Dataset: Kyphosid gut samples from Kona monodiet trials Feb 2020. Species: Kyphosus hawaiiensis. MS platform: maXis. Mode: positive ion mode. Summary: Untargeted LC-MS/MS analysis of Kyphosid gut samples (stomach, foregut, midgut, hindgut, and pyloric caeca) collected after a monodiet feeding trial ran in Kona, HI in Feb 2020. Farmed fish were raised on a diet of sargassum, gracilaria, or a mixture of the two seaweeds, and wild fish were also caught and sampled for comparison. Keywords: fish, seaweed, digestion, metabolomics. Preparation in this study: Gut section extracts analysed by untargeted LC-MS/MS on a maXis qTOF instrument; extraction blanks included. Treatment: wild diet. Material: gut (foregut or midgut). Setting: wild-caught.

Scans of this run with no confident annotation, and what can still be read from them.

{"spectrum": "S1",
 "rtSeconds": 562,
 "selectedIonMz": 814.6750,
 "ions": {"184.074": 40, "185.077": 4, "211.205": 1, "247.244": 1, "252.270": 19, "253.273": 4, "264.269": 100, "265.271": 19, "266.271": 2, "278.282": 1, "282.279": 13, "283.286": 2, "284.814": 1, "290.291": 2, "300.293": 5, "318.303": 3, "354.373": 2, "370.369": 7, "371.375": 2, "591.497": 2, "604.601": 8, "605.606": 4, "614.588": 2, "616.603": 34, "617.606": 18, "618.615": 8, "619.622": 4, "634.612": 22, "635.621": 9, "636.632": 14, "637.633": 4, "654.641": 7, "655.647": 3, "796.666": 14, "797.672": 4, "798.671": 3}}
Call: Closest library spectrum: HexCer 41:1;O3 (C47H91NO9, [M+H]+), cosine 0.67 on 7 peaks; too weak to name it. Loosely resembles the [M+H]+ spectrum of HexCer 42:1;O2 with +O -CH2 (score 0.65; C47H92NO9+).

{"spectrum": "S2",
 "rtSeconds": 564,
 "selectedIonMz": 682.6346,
 "ions": {"109.100": [7, "C8H13+"], "252.268": [10, "C17H34N+"], "253.278": 4, "264.269": [62, "C18H34N+"], "265.255": 20, "282.280": [100, "C18H36NO+"], "283.283": 33, "284.812": 4, "300.291": 45, "301.297": 8, "318.303": 7, "382.378": 5, "424.374": 4, "500.437": 7, "628.606": 5, "629.609": 4, "646.615": [21, "C42H80NO3+ (loss of 2 H2O)"], "647.621": 15, "664.625": [77, "C42H82NO4+ (loss of H2O)"], "665.623": 33, "666.633": 10, "682.629": [4, "C42H84NO5+ (precursor)"]}}
Call: Tentatively the lipid Cer 42:1;O4 (C42H83NO5, [M+H]+).

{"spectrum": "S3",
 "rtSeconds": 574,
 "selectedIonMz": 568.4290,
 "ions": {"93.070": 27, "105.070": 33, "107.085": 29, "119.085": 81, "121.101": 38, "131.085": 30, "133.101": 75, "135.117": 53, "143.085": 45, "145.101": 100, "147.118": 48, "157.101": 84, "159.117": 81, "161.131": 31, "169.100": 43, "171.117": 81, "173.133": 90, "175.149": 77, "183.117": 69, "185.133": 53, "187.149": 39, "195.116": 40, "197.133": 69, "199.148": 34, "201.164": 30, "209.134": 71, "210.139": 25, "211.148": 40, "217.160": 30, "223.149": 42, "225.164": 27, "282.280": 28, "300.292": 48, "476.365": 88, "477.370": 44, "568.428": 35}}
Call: By mass alone: 173.133 C13H17+, 171.117 C13H15+, 169.100 C13H13+, 159.117 C12H15+, 157.101 C12H13+, 145.101 C11H13+, 143.085 C11H11+, 135.117 C10H15+, 133.101 C10H13+, 131.085 C10H11+, 121.101 C9H13+, 119.085 C9H11+, 107.085 C8H11+, 105.070 C8H9+, 93.070 C7H9+.

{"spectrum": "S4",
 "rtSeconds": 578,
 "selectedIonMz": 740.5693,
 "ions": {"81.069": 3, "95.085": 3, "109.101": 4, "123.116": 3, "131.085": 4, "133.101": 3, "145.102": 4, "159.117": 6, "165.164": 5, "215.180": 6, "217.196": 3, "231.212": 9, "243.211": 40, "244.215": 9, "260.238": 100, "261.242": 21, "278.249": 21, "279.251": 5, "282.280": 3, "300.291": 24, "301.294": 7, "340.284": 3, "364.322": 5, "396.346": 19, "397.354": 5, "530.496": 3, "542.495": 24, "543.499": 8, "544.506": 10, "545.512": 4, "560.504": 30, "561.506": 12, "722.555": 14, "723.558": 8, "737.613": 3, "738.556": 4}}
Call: Composition C42H78NO9+; not identified further.

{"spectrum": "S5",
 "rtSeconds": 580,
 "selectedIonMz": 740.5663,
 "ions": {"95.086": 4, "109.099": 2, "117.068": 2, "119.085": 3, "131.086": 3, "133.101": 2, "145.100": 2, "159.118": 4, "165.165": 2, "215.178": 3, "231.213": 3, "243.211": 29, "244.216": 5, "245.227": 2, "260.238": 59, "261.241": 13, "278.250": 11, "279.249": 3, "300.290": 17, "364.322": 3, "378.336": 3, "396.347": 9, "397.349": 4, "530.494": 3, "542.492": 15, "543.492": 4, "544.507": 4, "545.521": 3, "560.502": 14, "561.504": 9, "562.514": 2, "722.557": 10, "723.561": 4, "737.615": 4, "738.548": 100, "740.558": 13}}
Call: Composition C42H78NO9+; not identified further.

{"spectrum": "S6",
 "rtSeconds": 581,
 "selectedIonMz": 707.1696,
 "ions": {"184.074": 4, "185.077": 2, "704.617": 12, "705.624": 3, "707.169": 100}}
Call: Likely siloxane background ion. This scan alone may not settle the call.

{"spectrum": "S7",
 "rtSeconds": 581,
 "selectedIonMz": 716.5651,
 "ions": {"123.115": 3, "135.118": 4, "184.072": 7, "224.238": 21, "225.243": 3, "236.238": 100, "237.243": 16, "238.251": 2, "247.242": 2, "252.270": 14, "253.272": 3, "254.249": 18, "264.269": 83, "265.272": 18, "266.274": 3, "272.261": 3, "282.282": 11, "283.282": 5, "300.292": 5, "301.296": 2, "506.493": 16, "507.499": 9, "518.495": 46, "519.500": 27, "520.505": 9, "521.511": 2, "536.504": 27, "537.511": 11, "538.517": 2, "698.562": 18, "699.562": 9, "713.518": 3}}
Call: Tentative composition C40H78NO9+. This scan alone may not settle the call.

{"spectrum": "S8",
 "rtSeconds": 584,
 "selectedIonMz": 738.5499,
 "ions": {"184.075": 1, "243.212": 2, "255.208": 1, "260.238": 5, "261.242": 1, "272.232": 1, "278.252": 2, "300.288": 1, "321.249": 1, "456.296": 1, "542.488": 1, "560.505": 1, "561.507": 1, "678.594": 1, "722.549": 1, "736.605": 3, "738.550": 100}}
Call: Tentative composition C40H77NNaO9+. This scan alone may not settle the call.

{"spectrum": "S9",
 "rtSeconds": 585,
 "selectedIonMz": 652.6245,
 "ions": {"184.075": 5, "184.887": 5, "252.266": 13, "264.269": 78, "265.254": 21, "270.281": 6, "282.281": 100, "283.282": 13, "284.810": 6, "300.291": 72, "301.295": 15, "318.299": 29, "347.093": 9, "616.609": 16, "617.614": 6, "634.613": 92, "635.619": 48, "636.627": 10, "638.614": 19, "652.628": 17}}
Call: Composition C41H82NO4+; not identified further.

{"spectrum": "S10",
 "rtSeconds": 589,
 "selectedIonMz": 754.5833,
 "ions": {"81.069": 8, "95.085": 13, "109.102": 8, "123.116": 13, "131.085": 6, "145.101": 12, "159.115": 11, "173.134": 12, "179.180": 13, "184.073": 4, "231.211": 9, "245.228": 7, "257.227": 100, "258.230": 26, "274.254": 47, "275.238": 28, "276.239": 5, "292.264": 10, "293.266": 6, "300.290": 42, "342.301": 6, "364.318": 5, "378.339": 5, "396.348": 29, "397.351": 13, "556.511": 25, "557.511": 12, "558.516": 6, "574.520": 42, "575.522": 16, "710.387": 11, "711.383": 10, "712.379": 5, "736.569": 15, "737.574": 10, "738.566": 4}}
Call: Composition C43H80NO9+; not identified further.

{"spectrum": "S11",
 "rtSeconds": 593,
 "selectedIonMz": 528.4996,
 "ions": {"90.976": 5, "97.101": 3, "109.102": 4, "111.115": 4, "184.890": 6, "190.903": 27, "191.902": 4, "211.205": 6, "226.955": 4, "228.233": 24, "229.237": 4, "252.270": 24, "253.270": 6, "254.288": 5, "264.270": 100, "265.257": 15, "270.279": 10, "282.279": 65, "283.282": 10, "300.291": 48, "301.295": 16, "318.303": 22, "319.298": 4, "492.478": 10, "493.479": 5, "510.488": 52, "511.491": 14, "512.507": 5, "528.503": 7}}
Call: Composition C32H66NO4+; not identified further. This scan alone may not settle the call.

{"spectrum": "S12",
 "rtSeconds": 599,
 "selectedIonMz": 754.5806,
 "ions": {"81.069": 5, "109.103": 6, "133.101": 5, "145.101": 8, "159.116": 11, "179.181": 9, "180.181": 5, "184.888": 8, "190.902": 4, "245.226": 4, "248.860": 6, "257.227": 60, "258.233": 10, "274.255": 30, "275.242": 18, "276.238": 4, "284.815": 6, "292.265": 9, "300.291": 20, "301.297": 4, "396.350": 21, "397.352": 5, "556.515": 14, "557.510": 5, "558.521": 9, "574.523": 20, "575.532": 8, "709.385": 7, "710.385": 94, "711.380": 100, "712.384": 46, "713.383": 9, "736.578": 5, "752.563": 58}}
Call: Tentative composition C43H80NO9+.

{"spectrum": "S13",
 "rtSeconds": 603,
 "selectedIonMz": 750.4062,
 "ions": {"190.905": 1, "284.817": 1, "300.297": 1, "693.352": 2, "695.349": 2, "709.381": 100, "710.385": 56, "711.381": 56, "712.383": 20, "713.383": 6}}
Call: Tentative formulas, best first: C39H60NO13+, score 0.14.

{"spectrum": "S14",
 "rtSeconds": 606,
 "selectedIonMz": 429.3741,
 "ions": {"85.100": 3, "90.978": 5, "109.067": 4, "109.101": [5, "C8H13+"], "135.116": [5, "C10H15+"], "137.097": 8, "139.075": [6, "C8H11O2+"], "149.096": [11, "C10H13O+"], "151.076": [7, "C9H11O2+"], "159.117": [6, "C12H15+"], "163.112": [15, "C11H15O+"], "164.113": 4, "165.092": [100, "C10H13O2+"], "166.094": 18, "173.100": 4, "173.132": [7, "C13H17+"], "175.111": [13, "C12H15O+"], "177.092": 17, "179.107": 4, "186.105": 3, "187.114": 6, "189.127": 4, "191.106": [24, "C12H15O2+"], "191.141": 4, "201.130": 5, "205.123": 16, "206.129": 3, "219.138": [7, "C14H19O2+"], "247.163": 4, "261.187": 6, "275.202": 5, "303.240": 4, "331.265": 3, "427.253": 3, "427.306": 5, "429.380": 10}}
Call: Composition C29H49O2+; not identified further. Likely class: Prenol lipids. This scan alone may not settle the call.
Candidates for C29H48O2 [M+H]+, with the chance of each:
- Cc1c(C)c2c(c(C)c1O)CCC(C)(C=CCC(C)CCCC(C)CCCC(C)C)O2: 23%
- something else: 77%

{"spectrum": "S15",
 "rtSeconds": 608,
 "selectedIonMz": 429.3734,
 "ions": {"90.976": 9, "107.083": 3, "109.102": [5, "C8H13+"], "137.097": 3, "139.076": 4, "145.099": 3, "149.097": [7, "C10H13O+"], "151.075": 3, "159.116": 3, "161.094": 3, "163.112": [20, "C11H15O+"], "165.091": [100, "C10H13O2+"], "166.094": 16, "173.132": 3, "175.113": 4, "176.085": 3, "177.092": 22, "177.127": 3, "184.889": 2, "187.110": 4, "191.108": 17, "192.112": 3, "203.105": 3, "203.143": 3, "204.112": 3, "205.124": 12, "219.139": 5, "247.168": 4, "289.219": 5, "401.333": 3, "427.302": 3, "429.375": [8, "C29H49O2+ (precursor)"]}}
Call: Composition C29H49O2+; not identified further. Likely class: Prenol lipids. This scan alone may not settle the call.
Candidates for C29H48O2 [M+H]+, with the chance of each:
- C=C(C)CCCC(C)CCCC(C)CCCC1(C)CCc2c(C)c(O)c(C)c(C)c2O1: 30%
- C=C(C)C(CCC(C)CCCC(C)C)CCC1(C)CCc2c(C)c(O)c(C)c(C)c2O1: 3%
- something else: 67%

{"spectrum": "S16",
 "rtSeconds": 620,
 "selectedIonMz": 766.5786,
 "ions": {"226.948": 1, "484.324": [1, "C24H47NNaO7+"], "532.470": 21, "533.474": 8, "534.475": 1, "604.530": 1, "766.579": [100, "C42H81NNaO9+ (precursor)"]}}
Call: Likely the lipid HexCer 36:1;O3 (C42H81NO9, [M+Na]+). This ion alone may not settle the call.
